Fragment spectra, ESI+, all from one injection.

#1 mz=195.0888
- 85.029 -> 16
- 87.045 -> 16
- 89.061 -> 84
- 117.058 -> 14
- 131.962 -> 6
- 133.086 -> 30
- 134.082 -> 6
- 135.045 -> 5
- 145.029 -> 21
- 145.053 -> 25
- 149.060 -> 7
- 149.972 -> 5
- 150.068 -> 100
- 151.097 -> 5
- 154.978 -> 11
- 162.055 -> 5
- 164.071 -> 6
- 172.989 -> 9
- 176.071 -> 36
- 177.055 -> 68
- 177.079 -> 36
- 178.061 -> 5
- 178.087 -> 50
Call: Fragments with one fitting formula: 134.082 C5H12NO3+, 89.061 C4H9O2+, 87.045 C4H7O2+. Commonly read as 89.061 (polyethylene glycol unit), though other structures fit. It comes off at 160 s.

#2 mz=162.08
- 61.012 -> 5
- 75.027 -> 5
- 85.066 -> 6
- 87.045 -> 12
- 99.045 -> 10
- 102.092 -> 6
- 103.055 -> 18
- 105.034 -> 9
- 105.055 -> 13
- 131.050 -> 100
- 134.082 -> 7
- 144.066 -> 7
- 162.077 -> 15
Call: Fragments with one fitting formula: 103.055 C8H7+, 85.066 C5H9O+. It comes off at 162 s.

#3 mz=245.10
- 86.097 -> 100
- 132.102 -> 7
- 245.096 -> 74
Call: Fragments with one fitting formula: 86.097 C5H12N+. Commonly read as 86.097 (leucine or isoleucine immonium), though other structures fit. It comes off at 159 s.

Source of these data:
Organism: Avena barbata
Acquired on: Q Exactive
Preparation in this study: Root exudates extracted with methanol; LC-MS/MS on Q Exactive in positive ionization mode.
Setting: hydroponic culture
Material: root exudate
Time: 9 weeks
Method: positive mode, MS/MS, Q Exactive
Extract: methanol
Title: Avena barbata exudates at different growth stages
Keywords: Plant exudates, LCMS, Avena
